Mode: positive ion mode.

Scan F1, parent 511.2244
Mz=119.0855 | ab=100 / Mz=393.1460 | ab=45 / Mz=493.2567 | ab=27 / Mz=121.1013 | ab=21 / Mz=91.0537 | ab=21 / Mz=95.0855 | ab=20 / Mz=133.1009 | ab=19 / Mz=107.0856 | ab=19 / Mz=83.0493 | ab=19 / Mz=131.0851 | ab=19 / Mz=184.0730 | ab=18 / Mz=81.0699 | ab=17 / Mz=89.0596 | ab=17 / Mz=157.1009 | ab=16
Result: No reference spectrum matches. Candidate ion formulas, none certain: C29H36O6P+, score 0.57. Top candidate: [M+H]+ of C29H35O6P. Under C29H36O6P+: peaks explained: 393.1460 C20H26O6P+, 157.1009 C12H13+, 133.1009 C10H13+, 131.0851 C10H11+, 121.1013 C9H13+, 119.0855 C9H11+, 107.0856 C8H11+, 95.0855 C7H11+, 91.0537 C7H7+, 83.0493 C5H7O+, 81.0699 C6H9+. Observed at 613 s.

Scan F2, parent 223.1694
Mz=223.1690 | ab=100 | annotation=C14H23O2+ (precursor) / Mz=149.0233 | ab=13 / Mz=167.1067 | ab=10 | annotation=C10H15O2+ (loss of C4H8) / Mz=107.0855 | ab=10 | annotation=C8H11+ / Mz=95.0856 | ab=10 | annotation=C7H11+ / Mz=121.1011 | ab=8 | annotation=C9H13+ / Mz=81.0700 | ab=7 | annotation=C6H9+ / Mz=93.0699 | ab=6 | annotation=C7H9+ / Mz=205.1594 | ab=6 | annotation=C14H21O+ (loss of H2O) / Mz=149.0962 | ab=6 | annotation=C10H13O+ (loss of C4H10O) / Mz=163.1120 | ab=6 | annotation=C11H15O+ (loss of C3H8O) / Mz=109.1012 | ab=6 | annotation=C8H13+ / Mz=123.0805 | ab=5 | annotation=C8H11O+ / Mz=125.0598 | ab=5 | annotation=C7H9O2+ (loss of C7H14)
Result: The ion is C14H23O2+. Estimated probability 1.00. Observed at 616 s.

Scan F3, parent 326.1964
Mz=115.0389 | ab=100 | annotation=C5H7O3+ / Mz=221.1172 | ab=45 | annotation=C13H17O3+ / Mz=309.2057 | ab=42 / Mz=253.1431 | ab=17 | annotation=C14H21O4+ (loss of C3H7NO) / Mz=209.1535 | ab=15 | annotation=C13H21O2+ / Mz=175.1116 | ab=13 | annotation=C12H15O+ / Mz=193.1222 | ab=11 | annotation=C12H17O2+ / Mz=195.1014 | ab=9 | annotation=C11H15O3+ / Mz=203.1065 | ab=9 / Mz=253.1070 | ab=8 | annotation=C13H17O5+ (loss of C4H11N) / Mz=85.0285 | ab=7 | annotation=C4H5O2+ / Mz=177.1273 | ab=7 | annotation=C12H17O+ / Mz=87.0441 | ab=6 | annotation=C4H7O2+ / Mz=277.1798 | ab=6
Result: Ion formula probably C17H28NO5+. Estimated probability 0.88. Observed at 617 s.

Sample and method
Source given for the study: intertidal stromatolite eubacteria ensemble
Mass spectrometer: Q Exactive
Setting: stromatolite barrage pool
Method: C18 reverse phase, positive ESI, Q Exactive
Material: pool water (dissolved organic matter)
Site: S1
Project: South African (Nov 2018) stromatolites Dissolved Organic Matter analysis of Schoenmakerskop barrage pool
